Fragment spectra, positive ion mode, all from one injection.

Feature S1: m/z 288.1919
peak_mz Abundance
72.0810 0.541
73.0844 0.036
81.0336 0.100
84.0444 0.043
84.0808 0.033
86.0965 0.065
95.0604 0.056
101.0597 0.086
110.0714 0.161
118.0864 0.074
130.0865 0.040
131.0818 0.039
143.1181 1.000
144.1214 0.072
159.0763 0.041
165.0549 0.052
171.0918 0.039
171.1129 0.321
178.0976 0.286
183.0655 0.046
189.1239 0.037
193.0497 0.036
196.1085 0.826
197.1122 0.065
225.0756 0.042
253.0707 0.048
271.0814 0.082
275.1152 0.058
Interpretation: Tentatively Ala-Val-Val, CC(N)C(=O)NC(C(=O)NC(C(=O)O)C(C)C)C(C)C or a related isomer (C13H25N3O4, [M+H]+). Confidence 0.57. Elutes at 55 s.
Chance of each structure for C13H25N3O4 [M+H]+: Ala-Val-Val, CC(N)C(=O)NC(C(=O)NC(C(=O)O)C(C)C)C(C)C 0.57; not listed 0.43
Annotated peaks: 72.0810 C4H10N+; 81.0336 C5H5O+; 84.0444 C4H6NO+; 86.0965 C5H12N+; 95.0604 C5H7N2+; 101.0597 C5H9O2+; 110.0714 C5H8N3+; 118.0864 C5H12NO2+; 143.1181 C7H15N2O+; 159.0763 C6H11N2O3+; 171.1129 C8H15N2O2+

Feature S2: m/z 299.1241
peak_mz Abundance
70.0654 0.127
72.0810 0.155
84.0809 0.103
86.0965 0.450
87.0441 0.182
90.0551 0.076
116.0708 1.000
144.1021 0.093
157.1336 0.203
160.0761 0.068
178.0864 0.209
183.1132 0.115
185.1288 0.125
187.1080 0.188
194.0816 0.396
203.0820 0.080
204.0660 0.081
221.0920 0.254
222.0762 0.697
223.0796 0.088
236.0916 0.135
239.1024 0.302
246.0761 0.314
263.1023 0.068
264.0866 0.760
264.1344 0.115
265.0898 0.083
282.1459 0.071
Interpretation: Ion formula probably C13H19N2O6+. Confidence 0.74. Elutes at 53 s.
Chance of each structure for C13H15NO6 [M+NH4]+: O=C(O)CCc1cc(O)c2n(c1=O)C(C(=O)O)CCC2 0.16; not listed 0.84
Annotated peaks: 70.0654 C4H8N+; 72.0810 C4H10N+; 84.0809 C5H10N+; 86.0965 C5H12N+; 87.0441 C4H7O2+; 90.0551 C3H8NO2+; 116.0708 C5H10NO2+; 144.1021 C7H14NO2+; 160.0761 C10H10NO+; 178.0864 C10H12NO2+; 183.1132 C9H15N2O2+; 185.1288 C9H17N2O2+; 187.1080 C8H15N2O3+; 194.0816 C10H12NO3+; 203.0820 C11H11N2O2+; 204.0660 C11H10NO3+; 221.0920 C11H13N2O3+; 222.0762 C11H12NO4+; 236.0916 C12H14NO4+; 239.1024 C11H15N2O4+; 246.0761 C13H12NO4+; 263.1023 C13H15N2O4+; 264.0866 C13H14NO5+

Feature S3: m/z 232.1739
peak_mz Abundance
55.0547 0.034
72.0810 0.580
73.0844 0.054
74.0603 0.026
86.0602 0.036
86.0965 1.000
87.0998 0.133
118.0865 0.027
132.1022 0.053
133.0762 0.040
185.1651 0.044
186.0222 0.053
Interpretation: Tentatively ValylIsoleucine, CCC(C)C(NC(=O)C(N)C(C)C)C(=O)O or a related isomer (C11H22N2O3, [M+H]+). What was isolated is the M+1 isotope of that ion. Confidence 0.51. Elutes at 57 s.

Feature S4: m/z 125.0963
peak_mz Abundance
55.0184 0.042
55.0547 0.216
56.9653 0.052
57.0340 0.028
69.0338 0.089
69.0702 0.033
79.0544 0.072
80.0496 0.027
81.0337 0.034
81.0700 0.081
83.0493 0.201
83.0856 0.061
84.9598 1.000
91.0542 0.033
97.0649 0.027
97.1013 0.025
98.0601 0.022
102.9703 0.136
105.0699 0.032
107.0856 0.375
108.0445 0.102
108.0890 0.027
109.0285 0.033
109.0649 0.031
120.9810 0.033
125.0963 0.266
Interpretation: Ion C8H13O+, likely [M+H]+ of C8H12O; structure open. Much of the strong signal is not assigned to this ion. Elutes at 54 s.

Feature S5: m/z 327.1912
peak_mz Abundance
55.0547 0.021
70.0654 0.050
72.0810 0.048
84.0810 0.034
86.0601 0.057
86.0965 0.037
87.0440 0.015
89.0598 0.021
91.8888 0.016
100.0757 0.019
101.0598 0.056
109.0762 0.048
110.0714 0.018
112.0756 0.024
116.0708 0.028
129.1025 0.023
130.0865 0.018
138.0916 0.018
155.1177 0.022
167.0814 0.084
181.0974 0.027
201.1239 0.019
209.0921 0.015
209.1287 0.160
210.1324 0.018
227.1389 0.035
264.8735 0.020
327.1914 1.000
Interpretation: Ion C16H27N2O5+, likely [M+H]+ of C16H26N2O5; structure open. Confidence 0.78. Elutes at 55 s.
Chance of each structure for C16H26N2O5 [M+H]+: CC(C)(C)OC(=O)N1CCCC(C(=O)N2CCCC2C(=O)O)C1 0.43; not listed 0.57
Annotated peaks: 55.0547 C4H7+; 70.0654 C4H8N+; 72.0810 C4H10N+; 84.0810 C5H10N+; 86.0601 C4H8NO+; 86.0965 C5H12N+; 87.0440 C4H7O2+; 89.0598 C4H9O2+; 100.0757 C5H10NO+; 101.0598 C5H9O2+; 109.0762 C6H9N2+; 112.0756 C6H10NO+; 116.0708 C5H10NO2+; 129.1025 C6H13N2O+; 130.0865 C6H12NO2+; 138.0916 C8H12NO+; 155.1177 C8H15N2O+; 167.0814 C8H11N2O2+; 181.0974 C9H13N2O2+; 201.1239 C9H17N2O3+; 209.0921 C10H13N2O3+; 209.1287 C11H17N2O2+; 227.1389 C11H19N2O3+; 327.1914 C16H27N2O5+ precursor

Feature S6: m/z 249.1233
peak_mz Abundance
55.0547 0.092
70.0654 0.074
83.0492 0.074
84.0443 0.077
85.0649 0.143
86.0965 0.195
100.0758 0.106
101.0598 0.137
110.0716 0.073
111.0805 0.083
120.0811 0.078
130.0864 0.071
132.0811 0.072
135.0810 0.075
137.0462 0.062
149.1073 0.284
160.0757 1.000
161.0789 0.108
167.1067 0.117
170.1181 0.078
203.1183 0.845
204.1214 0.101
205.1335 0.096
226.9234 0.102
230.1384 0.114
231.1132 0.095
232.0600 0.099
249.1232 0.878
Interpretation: Tentatively CC(NCCc1c[nH]c2ccc(O)cc12)C(=O)O or a related isomer (C13H16N2O3, [M+H]+). Confidence 0.52. Elutes at 60 s.
Chance of each structure for C13H16N2O3 [M+H]+: CC(NCCc1c[nH]c2ccc(O)cc12)C(=O)O 0.35; CC(O)C(=O)NCCc1c[nH]c2ccc(O)cc12 (in silico) 0.07; 3-hydroxypropionyl serotonin, O=C(CCO)NCCc1c[nH]c2ccc(O)cc12 0.04; not listed 0.54
Annotated peaks: 55.0547 C4H7+; 70.0654 C4H8N+; 83.0492 C5H7O+; 84.0443 C4H6NO+; 85.0649 C5H9O+; 86.0965 C5H12N+; 100.0758 C5H10NO+; 101.0598 C5H9O2+; 111.0805 C7H11O+; 120.0811 C8H10N+; 130.0864 C6H12NO2+; 132.0811 C9H10N+; 135.0810 C9H11O+; 149.1073 C9H13N2+; 160.0757 C10H10NO+; 167.1067 C10H15O2+; 203.1183 C12H15N2O+; 205.1335 C12H17N2O+; 231.1132 C13H15N2O2+; 249.1232 C13H17N2O3+ precursor

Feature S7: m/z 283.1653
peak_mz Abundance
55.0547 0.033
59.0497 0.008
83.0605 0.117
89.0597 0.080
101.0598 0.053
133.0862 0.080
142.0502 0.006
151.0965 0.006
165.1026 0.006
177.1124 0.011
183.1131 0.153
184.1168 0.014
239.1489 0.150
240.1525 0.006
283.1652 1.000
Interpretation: Ion formula probably C14H23N2O4+. Another ion of the same compound would help confirm this. Confidence 0.58. Elutes at 60 s.
Annotated peaks: 55.0547 C4H7+; 59.0497 C3H7O+; 83.0605 C4H7N2+; 101.0598 C5H9O2+; 183.1131 C9H15N2O2+; 283.1652 C14H23N2O4+ precursor

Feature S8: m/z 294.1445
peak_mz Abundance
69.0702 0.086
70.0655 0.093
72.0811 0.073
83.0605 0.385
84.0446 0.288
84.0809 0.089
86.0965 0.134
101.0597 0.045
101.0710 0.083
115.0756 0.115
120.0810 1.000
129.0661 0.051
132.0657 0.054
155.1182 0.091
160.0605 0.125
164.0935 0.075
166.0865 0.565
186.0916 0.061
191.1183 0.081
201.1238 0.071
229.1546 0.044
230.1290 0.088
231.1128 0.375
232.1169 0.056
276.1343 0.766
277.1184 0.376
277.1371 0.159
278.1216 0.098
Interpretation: Tentatively Gln-Phe, NC(=O)CCC(N)C(=O)NC(Cc1ccccc1)C(=O)O or a related isomer (C14H19N3O4, [M+H]+). Class: Carboxylic acids and derivatives. Confidence 0.66. Elutes at 56 s.
Chance of each structure for C14H19N3O4 [M+H]+: Gln-Phe, NC(=O)CCC(N)C(=O)NC(Cc1ccccc1)C(=O)O 0.66; not listed 0.34
Annotated peaks: 69.0702 C5H9+; 70.0655 C4H8N+; 72.0811 C4H10N+; 83.0605 C4H7N2+; 84.0446 C4H6NO+; 84.0809 C5H10N+; 86.0965 C5H12N+; 101.0597 C5H9O2+; 101.0710 C4H9N2O+; 115.0756 C6H11O2+; 120.0810 C8H10N+; 129.0661 C5H9N2O2+; 132.0657 C5H10NO3+; 155.1182 C8H15N2O+; 160.0605 C6H10NO4+; 166.0865 C9H12NO2+; 186.0916 C12H12NO+; 191.1183 C11H15N2O+; 201.1238 C9H17N2O3+; 230.1290 C13H16N3O+; 231.1128 C13H15N2O2+; 276.1343 C14H18N3O3+; 277.1184 C14H17N2O4+

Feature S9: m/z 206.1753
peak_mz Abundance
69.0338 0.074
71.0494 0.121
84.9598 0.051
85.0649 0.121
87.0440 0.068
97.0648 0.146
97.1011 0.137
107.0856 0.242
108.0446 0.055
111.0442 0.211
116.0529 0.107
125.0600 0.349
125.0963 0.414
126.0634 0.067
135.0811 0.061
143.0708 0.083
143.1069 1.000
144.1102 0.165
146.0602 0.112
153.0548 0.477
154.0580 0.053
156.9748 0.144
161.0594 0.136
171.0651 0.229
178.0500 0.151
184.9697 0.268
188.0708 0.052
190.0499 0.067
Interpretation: Ion C10H24NO3+, likely [M+NH4]+ of C10H20O3; structure open. Elutes at 55 s.

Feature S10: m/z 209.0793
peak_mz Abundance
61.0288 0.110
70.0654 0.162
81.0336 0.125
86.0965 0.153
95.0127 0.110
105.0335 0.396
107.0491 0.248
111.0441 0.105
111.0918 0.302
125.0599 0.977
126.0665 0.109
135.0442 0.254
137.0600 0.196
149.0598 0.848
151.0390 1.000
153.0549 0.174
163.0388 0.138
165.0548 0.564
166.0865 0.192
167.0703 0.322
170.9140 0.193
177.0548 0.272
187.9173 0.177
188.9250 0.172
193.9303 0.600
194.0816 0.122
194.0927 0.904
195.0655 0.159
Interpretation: Low-mass fragments fit 153.0549 C8H9O3+, 126.0665 C5H8N3O+, 125.0599 C7H9O2+, 111.0441 C6H7O2+, 107.0491 C7H7O+, 95.0127 C5H3O2+, 81.0336 C5H5O+, 70.0654 C4H8N+, 61.0288 C2H5O2+. Often a marker: 70.0654 (proline immonium); isomers are possible. No formula scored well. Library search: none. Elutes at 57 s.

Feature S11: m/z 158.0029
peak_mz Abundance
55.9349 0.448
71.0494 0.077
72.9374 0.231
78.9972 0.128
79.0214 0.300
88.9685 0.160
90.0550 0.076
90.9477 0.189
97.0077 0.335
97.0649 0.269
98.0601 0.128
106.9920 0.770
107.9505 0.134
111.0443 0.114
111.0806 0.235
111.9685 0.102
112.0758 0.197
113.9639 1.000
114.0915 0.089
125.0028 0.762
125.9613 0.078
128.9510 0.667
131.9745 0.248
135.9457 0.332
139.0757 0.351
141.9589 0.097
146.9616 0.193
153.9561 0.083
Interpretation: Likely inorganic or metal-containing ion. Confidence 0.80. Elutes at 56 s.

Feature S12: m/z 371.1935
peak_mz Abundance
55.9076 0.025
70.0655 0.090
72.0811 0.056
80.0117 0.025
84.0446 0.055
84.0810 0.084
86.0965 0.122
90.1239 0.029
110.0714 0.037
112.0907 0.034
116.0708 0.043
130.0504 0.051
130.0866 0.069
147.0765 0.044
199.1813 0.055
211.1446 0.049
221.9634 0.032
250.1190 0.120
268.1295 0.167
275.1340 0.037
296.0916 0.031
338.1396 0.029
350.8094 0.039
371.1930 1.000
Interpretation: Low-mass fragments fit 147.0765 C5H11N2O3+, 130.0866 C6H12NO2+, 130.0504 C5H8NO3+, 116.0708 C5H10NO2+, 110.0714 C5H8N3+, 86.0965 C5H12N+, 84.0810 C5H10N+, 84.0446 C4H6NO+, 72.0811 C4H10N+, 70.0655 C4H8N+. Often a marker: 110.0714 (histidine immonium), 86.0965 (leucine or isoleucine immonium), 84.0810 (lysine or pipecolate immonium); isomers are possible. No formula scored well. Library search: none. Elutes at 52 s.

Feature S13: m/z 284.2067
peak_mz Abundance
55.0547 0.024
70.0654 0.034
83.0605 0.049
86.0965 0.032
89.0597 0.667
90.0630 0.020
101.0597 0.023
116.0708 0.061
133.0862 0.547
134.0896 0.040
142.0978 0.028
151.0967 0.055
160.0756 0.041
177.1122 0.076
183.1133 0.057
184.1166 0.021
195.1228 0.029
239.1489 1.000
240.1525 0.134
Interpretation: [M+NH4]+ of C12H26O6; best candidate, uncertain: 3,6,9,12,15-Pentaoxaheptadecan-1-ol, CCOCCOCCOCCOCCOCCO. Confidence 0.53. Elutes at 58 s.
Chance of each structure for C12H26O6 [M+NH4]+: 3,6,9,12,15-Pentaoxaheptadecan-1-ol, CCOCCOCCOCCOCCOCCO 0.53; not listed 0.47
Annotated peaks: 89.0597 C4H9O2+; 133.0862 C6H13O3+; 151.0967 C6H15O4+; 239.1489 C10H23O6+

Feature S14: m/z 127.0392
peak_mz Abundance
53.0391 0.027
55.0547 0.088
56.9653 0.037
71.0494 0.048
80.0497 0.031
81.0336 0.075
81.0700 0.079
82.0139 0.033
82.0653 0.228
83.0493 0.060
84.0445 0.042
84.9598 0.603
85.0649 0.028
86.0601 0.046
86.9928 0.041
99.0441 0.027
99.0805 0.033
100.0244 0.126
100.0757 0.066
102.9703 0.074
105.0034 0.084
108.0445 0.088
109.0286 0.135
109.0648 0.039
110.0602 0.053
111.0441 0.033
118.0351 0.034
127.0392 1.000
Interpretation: Ion formula probably C6H7O3+. A better scan would help confirm this. Elutes at 51 s.

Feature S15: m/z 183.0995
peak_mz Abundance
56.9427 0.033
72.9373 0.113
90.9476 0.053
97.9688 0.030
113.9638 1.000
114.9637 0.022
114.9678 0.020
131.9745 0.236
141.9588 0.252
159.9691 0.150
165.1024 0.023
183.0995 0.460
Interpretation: Likely inorganic or metal-containing ion. Confidence 0.80. Elutes at 54 s.

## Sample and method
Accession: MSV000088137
